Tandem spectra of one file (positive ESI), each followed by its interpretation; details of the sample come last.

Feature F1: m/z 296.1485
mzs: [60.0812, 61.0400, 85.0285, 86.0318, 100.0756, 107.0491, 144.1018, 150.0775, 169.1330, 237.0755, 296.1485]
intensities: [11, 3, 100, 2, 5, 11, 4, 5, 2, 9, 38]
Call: Likely formula C15H21NO5 ([M+H]+, ion C15H22NO5+). (p = 0.86). Retention time: 52 s.
Possible structures for C15H21NO5 [M+H]+ (probability): 4-hydroxyphenylacetoylcarnitine, C[N+](C)(C)CC(CC(=O)[O-])OC(=O)Cc1ccc(O)cc1 0.26 | not listed 0.74

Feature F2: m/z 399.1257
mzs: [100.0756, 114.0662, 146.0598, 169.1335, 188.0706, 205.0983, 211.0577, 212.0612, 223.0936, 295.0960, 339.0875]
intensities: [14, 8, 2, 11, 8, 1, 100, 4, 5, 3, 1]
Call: Tentative composition C16H24NaO10+. Another ion of the same compound would help confirm this. (p = 0.57). Retention time: 52 s.

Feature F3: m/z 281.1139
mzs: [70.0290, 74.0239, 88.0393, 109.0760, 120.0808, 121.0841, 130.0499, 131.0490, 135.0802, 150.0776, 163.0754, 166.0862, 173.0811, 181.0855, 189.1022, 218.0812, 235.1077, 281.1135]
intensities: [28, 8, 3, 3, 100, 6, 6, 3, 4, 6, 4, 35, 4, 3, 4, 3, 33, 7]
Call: Neutral losses: CH2O2 to 235.1077. [M+H]+ of C13H16N2O5; best candidate, uncertain: beta-aspartyl-phenylalanine, NC(CC(=O)NC(Cc1ccccc1)C(=O)O)C(=O)O. (p = 0.61). Retention time: 53 s.
Possible structures for C13H16N2O5 [M+H]+ (probability): beta-aspartyl-phenylalanine, NC(CC(=O)NC(Cc1ccccc1)C(=O)O)C(=O)O 0.61 | Asp-Phe, NC(CC(=O)O)C(=O)NC(Cc1ccccc1)C(=O)O 0.05 | not listed 0.34

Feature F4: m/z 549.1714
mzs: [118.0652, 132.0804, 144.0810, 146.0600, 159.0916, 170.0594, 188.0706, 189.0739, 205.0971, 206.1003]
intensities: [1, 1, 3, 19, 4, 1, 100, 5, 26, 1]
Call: Formula candidates: C26H33N2O7S2+ (100% of fragment height). Retention time: 53 s.

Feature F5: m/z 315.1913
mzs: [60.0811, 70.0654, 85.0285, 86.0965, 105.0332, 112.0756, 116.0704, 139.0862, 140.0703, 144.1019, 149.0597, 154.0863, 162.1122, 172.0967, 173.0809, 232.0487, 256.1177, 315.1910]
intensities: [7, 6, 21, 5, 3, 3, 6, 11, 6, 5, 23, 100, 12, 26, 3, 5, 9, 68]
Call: Tentative composition C15H27N2O5+. A better scan would help confirm this. (p = 0.88). Retention time: 53 s.

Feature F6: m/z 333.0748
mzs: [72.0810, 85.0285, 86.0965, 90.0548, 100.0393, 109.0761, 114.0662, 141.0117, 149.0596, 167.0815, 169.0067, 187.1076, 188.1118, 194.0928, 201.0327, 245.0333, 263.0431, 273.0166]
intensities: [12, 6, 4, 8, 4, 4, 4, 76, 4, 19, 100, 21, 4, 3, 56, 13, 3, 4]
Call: Neutral losses: C5H8O4 to 201.0327. Fragment formulas: 201.0327 C7H9N2O3S+, 187.1076 C8H15N2O3+, 169.0067 C6H5N2O2S+, 167.0815 C8H11N2O2+, 141.0117 C5H5N2OS+, 72.0810 C4H10N+. Tentatively COC(=O)Cc1cn(C2OC(CO)C(O)C2O)c(=S)[nH]c1=O or a related isomer (C12H16N2O7S, [M+H]+). Class: Pyrimidine nucleosides. (p = 0.51). Retention time: 54 s.
Possible structures (probability): COC(=O)Cc1cn(C2OC(CO)C(O)C2O)c(=S)[nH]c1=O as [M+H]+ 0.38 | COC(=O)Cc1cn(C2OC(CO)C(O)C2O)c(=O)[nH]c1=S as [M+H]+ 0.07 | COC(=O)CSc1[nH]c(=O)cc[n+]1C1OC(CO)C(O)C1O as [M+H]+ 0.04 | not listed 0.51

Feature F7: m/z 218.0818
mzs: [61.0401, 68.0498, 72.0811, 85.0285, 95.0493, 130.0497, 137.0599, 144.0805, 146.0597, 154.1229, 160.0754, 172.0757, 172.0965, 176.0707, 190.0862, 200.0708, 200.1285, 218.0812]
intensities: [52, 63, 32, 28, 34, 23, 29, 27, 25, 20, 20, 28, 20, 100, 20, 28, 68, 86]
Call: Neutral losses: H2O to 200.0708, C2H2O to 176.0707, CH2O2 to 172.0757, C2H2O3 to 144.0805. Fragment formulas: 200.0708 C12H10NO2+, 176.0707 C10H10NO2+, 172.0757 C11H10NO+, 137.0599 C8H9O2+, 95.0493 C6H7O+, 68.0498 C4H6N+. Likely formula C12H11NO3 ([M+H]+, ion C12H12NO3+). (p = 0.72). Retention time: 54 s.

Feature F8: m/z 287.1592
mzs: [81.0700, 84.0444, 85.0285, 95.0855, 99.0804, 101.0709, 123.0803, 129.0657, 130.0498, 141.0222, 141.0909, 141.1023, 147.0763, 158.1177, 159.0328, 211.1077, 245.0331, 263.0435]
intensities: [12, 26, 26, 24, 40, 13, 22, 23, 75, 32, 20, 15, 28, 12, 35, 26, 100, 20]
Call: Neutral losses: C5H7NO3 to 158.1177, C6H10O4 to 141.1023. Likely formula C13H22N2O5 ([M+H]+, ion C13H23N2O5+). Class: Carboxylic acids and derivatives. A better scan would help confirm this. (p = 0.71). Retention time: 54 s.

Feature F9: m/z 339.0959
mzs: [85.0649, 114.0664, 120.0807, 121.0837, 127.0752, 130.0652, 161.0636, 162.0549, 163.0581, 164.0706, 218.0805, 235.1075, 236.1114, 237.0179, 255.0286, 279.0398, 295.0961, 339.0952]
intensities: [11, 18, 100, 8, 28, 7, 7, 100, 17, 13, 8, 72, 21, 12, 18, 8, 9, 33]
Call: Low-mass fragments fit 130.0652 C9H8N+, 127.0752 C7H11O2+, 120.0807 C8H10N+, 85.0649 C5H9O+. Retention time: 55 s.

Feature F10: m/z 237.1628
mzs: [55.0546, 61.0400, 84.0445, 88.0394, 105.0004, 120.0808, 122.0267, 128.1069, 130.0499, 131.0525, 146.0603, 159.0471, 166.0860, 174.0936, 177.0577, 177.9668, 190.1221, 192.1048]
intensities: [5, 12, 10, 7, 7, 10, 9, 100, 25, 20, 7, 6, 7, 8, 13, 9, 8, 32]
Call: Neutral losses: C2H7N to 192.1048. Low-mass fragments fit 55.0546 C4H7+. Formula candidates: C10H25N2O2S+ (52% of fragment height). Retention time: 56 s.

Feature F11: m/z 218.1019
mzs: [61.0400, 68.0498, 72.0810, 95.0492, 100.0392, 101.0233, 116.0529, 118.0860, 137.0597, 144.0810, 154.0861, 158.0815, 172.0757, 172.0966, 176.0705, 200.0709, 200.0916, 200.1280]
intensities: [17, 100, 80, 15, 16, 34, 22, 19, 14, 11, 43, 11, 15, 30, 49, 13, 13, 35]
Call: Neutral losses: H2O to 200.0916, CH2O2 to 172.0966, C2H4O2 to 158.0815, CH2O2 + H2O to 154.0861. [M+H]+ of C9H15NO5; best candidate, uncertain: 2-(3-carboxypropanoylamino)-3-methylbutanoic acid, CC(C)C(NC(=O)CCC(=O)O)C(=O)O. Class: Carboxylic acids and derivatives. (p = 0.64). Retention time: 56 s.
Possible structures for C9H15NO5 [M+H]+ (probability): 2-(3-carboxypropanoylamino)-3-methylbutanoic acid, CC(C)C(NC(=O)CCC(=O)O)C(=O)O 0.64 | N-(3-carboxypropanoyl)-norvaline, CCCC(NC(=O)CCC(=O)O)C(=O)O 0.04 | not listed 0.32

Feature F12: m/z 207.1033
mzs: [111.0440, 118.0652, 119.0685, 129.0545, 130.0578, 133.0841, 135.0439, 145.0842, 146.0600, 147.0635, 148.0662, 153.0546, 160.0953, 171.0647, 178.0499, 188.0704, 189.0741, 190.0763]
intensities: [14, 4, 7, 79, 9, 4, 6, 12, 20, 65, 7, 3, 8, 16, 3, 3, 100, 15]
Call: Low-mass fragments fit 129.0545 C6H9O3+, 111.0440 C6H7O2+. Retention time: 56 s.

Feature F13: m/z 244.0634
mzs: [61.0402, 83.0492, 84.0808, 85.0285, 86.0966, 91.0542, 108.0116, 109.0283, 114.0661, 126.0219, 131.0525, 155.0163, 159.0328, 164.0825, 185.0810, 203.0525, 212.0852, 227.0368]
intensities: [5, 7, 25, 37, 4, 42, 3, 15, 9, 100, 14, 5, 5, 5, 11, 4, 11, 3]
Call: [M+H]+ of C10H13NO4S; best candidate, uncertain: phenylacetyltaurine, O=C(Cc1ccccc1)NCCS(=O)(=O)O. (p = 0.56). Retention time: 56 s.
Possible structures for C10H13NO4S [M+H]+ (probability): phenylacetyltaurine, O=C(Cc1ccccc1)NCCS(=O)(=O)O 0.56 | not listed 0.44

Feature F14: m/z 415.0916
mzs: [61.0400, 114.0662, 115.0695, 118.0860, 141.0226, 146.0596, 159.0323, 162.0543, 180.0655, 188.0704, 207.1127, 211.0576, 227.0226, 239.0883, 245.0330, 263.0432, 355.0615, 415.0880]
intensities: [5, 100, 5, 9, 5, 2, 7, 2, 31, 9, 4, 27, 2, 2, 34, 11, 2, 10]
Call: Likely metal adduct ion. (p = 0.56). Retention time: 57 s.

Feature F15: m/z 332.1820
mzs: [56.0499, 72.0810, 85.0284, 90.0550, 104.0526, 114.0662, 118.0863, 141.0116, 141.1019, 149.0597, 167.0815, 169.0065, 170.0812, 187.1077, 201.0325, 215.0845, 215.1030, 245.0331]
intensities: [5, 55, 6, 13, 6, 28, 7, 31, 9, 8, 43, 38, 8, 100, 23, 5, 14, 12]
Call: Tentatively Asp-Val-Val, CC(C)C(NC(=O)C(NC(=O)C(N)CC(=O)O)C(C)C)C(=O)O or a related isomer (C14H25N3O6, [M+H]+). (p = 0.51). Retention time: 57 s.
Possible structures for C14H25N3O6 [M+H]+ (probability): Asp-Val-Val, CC(C)C(NC(=O)C(NC(=O)C(N)CC(=O)O)C(C)C)C(=O)O 0.16 | Val-Asp-Val, CC(C)C(N)C(=O)NC(CC(=O)O)C(=O)NC(C(=O)O)C(C)C 0.03 | not listed 0.81

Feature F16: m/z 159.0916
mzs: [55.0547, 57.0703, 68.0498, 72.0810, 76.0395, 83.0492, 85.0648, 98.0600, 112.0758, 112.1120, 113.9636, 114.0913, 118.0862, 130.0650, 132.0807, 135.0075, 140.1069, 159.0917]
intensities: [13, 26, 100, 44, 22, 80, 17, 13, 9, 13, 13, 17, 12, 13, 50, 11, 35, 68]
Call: Neutral losses: HCN to 132.0807. Tentative composition C10H11N2+. Retention time: 57 s.

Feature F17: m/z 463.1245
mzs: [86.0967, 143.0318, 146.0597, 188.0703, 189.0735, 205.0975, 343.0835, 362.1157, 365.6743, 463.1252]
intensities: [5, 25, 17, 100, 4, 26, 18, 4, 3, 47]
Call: [M+Na]+ of C18H24N4O7S; best candidate, uncertain: Cc1cc(C)nc(NS(=O)(=O)c2ccc(NC3OC(CO)C(O)C(O)C3O)cc2)n1. Class: Benzene and substituted derivatives. Another ion of the same compound would help confirm this. (p = 0.63). Retention time: 58 s.

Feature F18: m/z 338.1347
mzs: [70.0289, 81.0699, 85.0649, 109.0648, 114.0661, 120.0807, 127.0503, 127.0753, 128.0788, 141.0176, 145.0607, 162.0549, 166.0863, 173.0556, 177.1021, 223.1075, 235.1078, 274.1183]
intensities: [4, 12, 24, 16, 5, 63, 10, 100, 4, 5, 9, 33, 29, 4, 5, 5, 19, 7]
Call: Assigned ions: 127.0753 C7H11O2+, 120.0807 C8H10N+. Tentatively Asp-Gly-Phe, NC(CC(=O)O)C(=O)NCC(=O)NC(Cc1ccccc1)C(=O)O or a related isomer (C15H19N3O6, [M+H]+). (p = 0.51). Retention time: 59 s.
Possible structures for C15H19N3O6 [M+H]+ (probability): Asp-Gly-Phe, NC(CC(=O)O)C(=O)NCC(=O)NC(Cc1ccccc1)C(=O)O 0.22 | not listed 0.78

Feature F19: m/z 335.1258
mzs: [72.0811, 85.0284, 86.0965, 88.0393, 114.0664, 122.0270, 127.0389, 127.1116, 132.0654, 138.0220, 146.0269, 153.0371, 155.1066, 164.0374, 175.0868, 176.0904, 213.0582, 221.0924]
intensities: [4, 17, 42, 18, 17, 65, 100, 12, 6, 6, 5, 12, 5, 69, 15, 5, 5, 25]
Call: Low-mass fragments fit 127.1116 C8H15O+, 127.0389 C6H7O3+, 88.0393 C3H6NO2+, 86.0965 C5H12N+, 85.0284 C4H5O2+. Formula candidates: C13H23N2O6S+ (92% of fragment height). Retention time: 59 s.

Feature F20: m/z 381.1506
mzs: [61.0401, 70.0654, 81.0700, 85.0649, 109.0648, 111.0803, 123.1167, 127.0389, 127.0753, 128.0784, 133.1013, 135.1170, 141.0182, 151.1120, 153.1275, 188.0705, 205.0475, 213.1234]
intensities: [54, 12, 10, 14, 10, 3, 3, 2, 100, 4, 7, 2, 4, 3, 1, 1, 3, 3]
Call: Low-mass fragments fit 127.0753 C7H11O2+, 109.0648 C7H9O+, 85.0649 C5H9O+, 81.0700 C6H9+, 70.0654 C4H8N+. Formula candidates: C14H25N2O10+ (93% of fragment height). Retention time: 61 s.

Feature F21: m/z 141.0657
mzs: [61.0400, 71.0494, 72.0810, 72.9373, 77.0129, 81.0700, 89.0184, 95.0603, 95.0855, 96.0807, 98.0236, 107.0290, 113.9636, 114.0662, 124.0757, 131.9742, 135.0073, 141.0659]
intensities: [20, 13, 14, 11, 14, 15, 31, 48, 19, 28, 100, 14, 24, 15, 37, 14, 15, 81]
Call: Neutral losses: CH2O2 to 95.0603. Assigned ions: 98.0236 C4H4NO2+, 95.0603 C5H7N2+, 77.0129 C4HN2+, 71.0494 C4H7O+. Likely formula C6H8N2O2 ([M+H]+, ion C6H9N2O2+). Retention time: 61 s.

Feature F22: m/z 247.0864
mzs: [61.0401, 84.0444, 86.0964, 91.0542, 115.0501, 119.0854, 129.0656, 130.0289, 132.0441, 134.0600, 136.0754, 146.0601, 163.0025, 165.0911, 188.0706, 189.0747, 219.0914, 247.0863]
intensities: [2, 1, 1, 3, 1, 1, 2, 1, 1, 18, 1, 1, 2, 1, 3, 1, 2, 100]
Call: Neutral losses: CO to 219.0914. Tentative composition C16H11N2O+. Another ion of the same compound would help confirm this. Retention time: 62 s.

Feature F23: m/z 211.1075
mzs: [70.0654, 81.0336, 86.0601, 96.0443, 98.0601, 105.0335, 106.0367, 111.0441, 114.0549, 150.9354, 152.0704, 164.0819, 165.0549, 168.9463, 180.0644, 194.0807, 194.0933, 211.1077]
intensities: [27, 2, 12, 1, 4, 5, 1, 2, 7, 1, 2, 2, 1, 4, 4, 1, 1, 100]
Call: Assigned ions: 114.0549 C5H8NO2+, 105.0335 C7H5O+, 86.0601 C4H8NO+, 70.0654 C4H8N+. Tentatively Cyclic-Pro-hyp, O=C1C2CC(O)CN2C(=O)C2CCCN12 or a related isomer (C10H14N2O3, [M+H]+). Class: Carboxylic acids and derivatives. (p = 0.57). Retention time: 63 s.
Possible structures for C10H14N2O3 [M+H]+ (probability): Cyclic-Pro-hyp, O=C1C2CC(O)CN2C(=O)C2CCCN12 0.57 | not listed 0.43

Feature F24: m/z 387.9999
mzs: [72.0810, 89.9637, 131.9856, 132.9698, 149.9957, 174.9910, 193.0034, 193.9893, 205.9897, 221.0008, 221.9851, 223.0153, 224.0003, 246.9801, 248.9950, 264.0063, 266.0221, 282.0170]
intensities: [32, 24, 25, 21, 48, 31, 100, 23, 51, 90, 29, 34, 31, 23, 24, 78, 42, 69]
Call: Probably not a sample metabolite as such: iron adduct ion, FeC18H10N3O4+. (p = 0.78). Retention time: 63 s.

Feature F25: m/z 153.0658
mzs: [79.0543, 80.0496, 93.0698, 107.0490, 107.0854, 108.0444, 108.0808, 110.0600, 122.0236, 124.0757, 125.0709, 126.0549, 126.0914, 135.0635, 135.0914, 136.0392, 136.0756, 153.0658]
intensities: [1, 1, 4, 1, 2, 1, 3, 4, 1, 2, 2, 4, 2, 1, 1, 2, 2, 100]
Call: Neutral losses: NH3 to 136.0392, HCN to 126.0549, CO to 125.0709, HNCO to 110.0600. Assigned ions: 136.0392 C7H6NO2+, 126.0549 C6H8NO2+, 125.0709 C6H9N2O+, 122.0236 C6H4NO2+, 110.0600 C6H8NO+, 80.0496 C5H6N+. [M+H]+ of C7H8N2O2; best candidate, uncertain: N1-Methyl-2-pyridone-5-carboxamide, Cn1cc(C(N)=O)ccc1=O. Retention time: 64 s.

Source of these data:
Organism or sample type: Homo sapiens
Acquired on: Q Exactive
Method: C18 RP-UHPLC, positive mode, Q Exactive
Material: urine
Dataset: IIN - Seed Urine Data
